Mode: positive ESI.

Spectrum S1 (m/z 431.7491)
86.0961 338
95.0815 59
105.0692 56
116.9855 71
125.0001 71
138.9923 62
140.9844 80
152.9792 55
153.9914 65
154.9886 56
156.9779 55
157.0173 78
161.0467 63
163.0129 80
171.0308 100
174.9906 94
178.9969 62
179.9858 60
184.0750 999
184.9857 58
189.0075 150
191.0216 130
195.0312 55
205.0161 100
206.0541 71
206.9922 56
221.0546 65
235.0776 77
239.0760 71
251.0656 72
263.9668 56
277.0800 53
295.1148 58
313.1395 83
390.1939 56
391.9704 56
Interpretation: Formula: undetermined. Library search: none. tR 652 s.

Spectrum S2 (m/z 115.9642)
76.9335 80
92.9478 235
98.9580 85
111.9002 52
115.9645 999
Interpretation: Reads as inorganic or metal-containing ion. Confidence 0.65. tR 666 s.

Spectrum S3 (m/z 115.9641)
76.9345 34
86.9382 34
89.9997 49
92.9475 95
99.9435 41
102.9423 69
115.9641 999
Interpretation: Reads as inorganic or metal-containing ion. Confidence 0.65. tR 667 s.

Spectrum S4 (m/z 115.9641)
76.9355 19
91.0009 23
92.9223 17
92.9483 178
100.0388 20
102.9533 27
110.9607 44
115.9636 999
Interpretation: Reads as inorganic or metal-containing ion. Confidence 0.80. tR 669 s.

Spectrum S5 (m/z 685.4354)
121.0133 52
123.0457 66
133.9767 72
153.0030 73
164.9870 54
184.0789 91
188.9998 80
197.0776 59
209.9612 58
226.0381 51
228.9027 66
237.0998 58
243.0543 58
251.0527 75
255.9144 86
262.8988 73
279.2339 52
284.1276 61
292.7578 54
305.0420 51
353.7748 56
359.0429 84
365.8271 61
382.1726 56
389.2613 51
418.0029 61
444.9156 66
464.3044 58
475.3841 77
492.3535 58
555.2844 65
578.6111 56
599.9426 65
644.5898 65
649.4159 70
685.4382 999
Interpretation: The ion is C42H63NaO4P+. This ion alone may not settle the call. tR 670 s.

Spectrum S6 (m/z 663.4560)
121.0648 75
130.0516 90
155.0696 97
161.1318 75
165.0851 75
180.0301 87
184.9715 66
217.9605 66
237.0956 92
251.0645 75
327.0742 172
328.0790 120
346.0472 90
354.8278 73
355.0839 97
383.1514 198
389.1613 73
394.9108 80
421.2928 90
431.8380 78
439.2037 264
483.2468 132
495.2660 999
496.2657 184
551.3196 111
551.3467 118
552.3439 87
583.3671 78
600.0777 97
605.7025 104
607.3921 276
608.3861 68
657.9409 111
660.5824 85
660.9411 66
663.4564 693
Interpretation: C42H64O4P+; most likely C42H63O4P as [M+H]+. No structure assigned. A better scan would help confirm this. Confidence 0.84. tR 671 s.
Possible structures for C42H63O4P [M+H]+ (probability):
- Tris(2,4-di-tert-butylphenyl)phosphate, CC(C)(C)c1ccc(OP(=O)(Oc2ccc(C(C)(C)C)cc2C(C)(C)C)Oc2ccc(C(C)(C)C)cc2C(C)(C)C)c(C(C)(C)C)c1 (19%)
- none of these (81%)
Peak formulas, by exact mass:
- 663.4564: C42H64O4P+ (precursor)
- 607.3921: C38H56O4P+ (loss of C4H8)
- 495.2660: C30H40O4P+
- 439.2037: C26H32O4P+
- 161.1318: C12H17+
- 121.0648: C8H9O+

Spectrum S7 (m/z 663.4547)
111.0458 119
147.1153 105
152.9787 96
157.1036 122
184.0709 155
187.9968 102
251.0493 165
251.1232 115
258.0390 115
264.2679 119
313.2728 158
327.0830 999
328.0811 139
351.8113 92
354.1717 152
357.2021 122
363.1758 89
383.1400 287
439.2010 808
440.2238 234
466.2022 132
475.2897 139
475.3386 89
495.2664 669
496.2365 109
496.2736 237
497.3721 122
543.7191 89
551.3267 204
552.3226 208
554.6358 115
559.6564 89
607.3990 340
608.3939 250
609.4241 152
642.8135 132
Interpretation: C42H64O4P+; most likely C42H63O4P as [M+H]+. No structure assigned. tR 672 s.

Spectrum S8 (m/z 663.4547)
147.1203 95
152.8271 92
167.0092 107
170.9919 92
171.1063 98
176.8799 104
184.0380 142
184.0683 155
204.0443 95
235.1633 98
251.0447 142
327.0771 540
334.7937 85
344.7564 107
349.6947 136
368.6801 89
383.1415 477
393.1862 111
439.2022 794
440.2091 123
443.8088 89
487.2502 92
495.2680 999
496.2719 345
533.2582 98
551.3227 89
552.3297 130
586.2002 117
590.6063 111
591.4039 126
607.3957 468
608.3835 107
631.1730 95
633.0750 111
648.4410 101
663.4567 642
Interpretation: C42H64O4P+; most likely C42H63O4P as [M+H]+. No structure assigned. Confidence 0.81. tR 673 s.
Possible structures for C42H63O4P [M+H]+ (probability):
- Tris(2,4-di-tert-butylphenyl)phosphate, CC(C)(C)c1ccc(OP(=O)(Oc2ccc(C(C)(C)C)cc2C(C)(C)C)Oc2ccc(C(C)(C)C)cc2C(C)(C)C)c(C(C)(C)C)c1 (19%)
- none of these (81%)
Peak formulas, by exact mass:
- 663.4567: C42H64O4P+ (precursor)
- 495.2680: C30H40O4P+
- 440.2091: C26H33O4P+•
- 439.2022: C26H32O4P+
- 383.1415: C22H24O4P+
- 327.0771: C18H16O4P+

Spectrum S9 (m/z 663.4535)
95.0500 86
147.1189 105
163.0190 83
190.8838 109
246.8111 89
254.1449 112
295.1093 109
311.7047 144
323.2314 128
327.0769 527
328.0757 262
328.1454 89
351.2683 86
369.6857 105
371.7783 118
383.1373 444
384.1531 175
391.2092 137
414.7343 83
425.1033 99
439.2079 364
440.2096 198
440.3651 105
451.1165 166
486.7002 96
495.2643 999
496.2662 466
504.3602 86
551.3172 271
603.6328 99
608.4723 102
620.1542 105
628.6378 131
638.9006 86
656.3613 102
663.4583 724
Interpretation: The ion is C42H64O4P+. tR 674 s.

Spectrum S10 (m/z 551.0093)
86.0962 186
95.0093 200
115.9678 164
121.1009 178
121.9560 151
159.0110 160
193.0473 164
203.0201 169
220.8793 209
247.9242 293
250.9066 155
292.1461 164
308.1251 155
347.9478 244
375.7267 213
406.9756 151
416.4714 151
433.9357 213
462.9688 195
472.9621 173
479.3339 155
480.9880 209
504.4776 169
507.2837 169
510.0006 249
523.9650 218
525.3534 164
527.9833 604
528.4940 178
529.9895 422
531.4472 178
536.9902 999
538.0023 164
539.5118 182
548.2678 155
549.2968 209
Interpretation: Precursor loses C6H6 to 472.9621. Formula: undetermined. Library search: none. tR 675 s.

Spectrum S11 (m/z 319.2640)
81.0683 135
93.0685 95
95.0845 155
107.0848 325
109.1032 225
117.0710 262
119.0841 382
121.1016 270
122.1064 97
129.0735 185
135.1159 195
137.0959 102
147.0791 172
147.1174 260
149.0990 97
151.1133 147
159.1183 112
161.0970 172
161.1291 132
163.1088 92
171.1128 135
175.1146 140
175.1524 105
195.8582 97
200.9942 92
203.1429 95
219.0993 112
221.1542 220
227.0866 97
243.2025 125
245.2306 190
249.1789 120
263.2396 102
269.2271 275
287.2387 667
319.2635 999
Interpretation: The ion is C21H35O2+. tR 678 s.

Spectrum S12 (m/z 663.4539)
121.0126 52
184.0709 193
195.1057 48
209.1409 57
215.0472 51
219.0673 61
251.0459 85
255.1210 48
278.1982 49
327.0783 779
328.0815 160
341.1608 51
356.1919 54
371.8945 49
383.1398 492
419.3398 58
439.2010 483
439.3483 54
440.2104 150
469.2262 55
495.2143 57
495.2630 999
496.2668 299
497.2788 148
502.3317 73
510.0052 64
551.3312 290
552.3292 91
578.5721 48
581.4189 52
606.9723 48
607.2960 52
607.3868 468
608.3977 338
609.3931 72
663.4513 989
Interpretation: The ion is C42H64O4P+. Likely class: Organic phosphoric acids and derivatives. Confidence 0.98. tR 685 s.
Peak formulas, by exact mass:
- 663.4513: C42H64O4P+ (precursor)
- 608.3977: C38H57O4P+•
- 551.3312: C34H48O4P+
- 440.2104: C26H33O4P+•
- 439.2010: C26H32O4P+
- 383.1398: C22H24O4P+
- 327.0783: C18H16O4P+
- 251.0459: C12H12O4P+
- 215.0472: C9H12O4P+

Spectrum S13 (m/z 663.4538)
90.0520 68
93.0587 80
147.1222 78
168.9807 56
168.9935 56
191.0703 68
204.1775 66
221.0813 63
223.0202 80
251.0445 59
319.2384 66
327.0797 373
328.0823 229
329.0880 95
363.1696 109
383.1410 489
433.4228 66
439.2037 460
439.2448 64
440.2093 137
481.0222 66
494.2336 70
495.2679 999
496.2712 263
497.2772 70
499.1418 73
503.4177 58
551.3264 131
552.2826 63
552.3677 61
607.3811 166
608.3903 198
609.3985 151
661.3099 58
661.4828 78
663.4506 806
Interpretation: C42H64O4P+; most likely C42H63O4P as [M+H]+. No structure assigned. Confidence 0.80. tR 686 s.
Possible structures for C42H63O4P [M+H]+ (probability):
- Tris(2,4-di-tert-butylphenyl)phosphate, CC(C)(C)c1ccc(OP(=O)(Oc2ccc(C(C)(C)C)cc2C(C)(C)C)Oc2ccc(C(C)(C)C)cc2C(C)(C)C)c(C(C)(C)C)c1 (14%)
- none of these (86%)
Peak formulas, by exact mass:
- 663.4506: C42H64O4P+ (precursor)
- 551.3264: C34H48O4P+
- 495.2679: C30H40O4P+
- 439.2037: C26H32O4P+
- 383.1410: C22H24O4P+
- 319.2384: C17H36O3P+

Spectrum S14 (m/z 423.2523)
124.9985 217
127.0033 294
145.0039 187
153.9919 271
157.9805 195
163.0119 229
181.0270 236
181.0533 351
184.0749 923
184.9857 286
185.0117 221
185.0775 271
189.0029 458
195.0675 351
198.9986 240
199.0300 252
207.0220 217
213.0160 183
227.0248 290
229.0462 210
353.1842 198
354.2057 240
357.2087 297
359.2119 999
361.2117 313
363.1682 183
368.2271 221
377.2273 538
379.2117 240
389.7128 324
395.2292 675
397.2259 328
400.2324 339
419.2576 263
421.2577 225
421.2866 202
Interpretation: Formula: undetermined. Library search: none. tR 686 s.

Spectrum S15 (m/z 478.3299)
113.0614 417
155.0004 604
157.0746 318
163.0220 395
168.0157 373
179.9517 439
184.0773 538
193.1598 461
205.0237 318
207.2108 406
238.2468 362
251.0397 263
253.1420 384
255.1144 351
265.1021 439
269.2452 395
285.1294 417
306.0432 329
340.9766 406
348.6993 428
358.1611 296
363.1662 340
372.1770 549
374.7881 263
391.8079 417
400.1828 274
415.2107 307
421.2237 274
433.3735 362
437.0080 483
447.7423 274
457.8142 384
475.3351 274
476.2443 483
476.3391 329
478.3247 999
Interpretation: Best ion formula, uncertain: C24H49NO6P+. A better scan would help confirm this. tR 687 s.

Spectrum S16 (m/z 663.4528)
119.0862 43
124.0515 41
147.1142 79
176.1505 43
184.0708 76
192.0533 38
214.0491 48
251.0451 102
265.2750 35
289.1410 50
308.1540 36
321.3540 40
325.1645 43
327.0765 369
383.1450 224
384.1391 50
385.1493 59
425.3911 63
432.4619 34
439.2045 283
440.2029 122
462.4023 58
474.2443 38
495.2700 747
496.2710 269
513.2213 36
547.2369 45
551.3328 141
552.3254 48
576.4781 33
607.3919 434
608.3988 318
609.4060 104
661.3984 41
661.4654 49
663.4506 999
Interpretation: The ion is C42H64O4P+. A better scan would help confirm this. tR 687 s.

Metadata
Organism or sample type: Homo sapiens
MS platform: maXis 4G
Study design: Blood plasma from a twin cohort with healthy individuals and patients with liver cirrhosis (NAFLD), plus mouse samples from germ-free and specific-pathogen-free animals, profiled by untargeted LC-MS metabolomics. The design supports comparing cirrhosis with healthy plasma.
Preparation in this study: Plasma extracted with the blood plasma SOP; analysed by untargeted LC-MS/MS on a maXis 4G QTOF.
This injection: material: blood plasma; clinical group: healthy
Title: Nobel twin study blood plasma
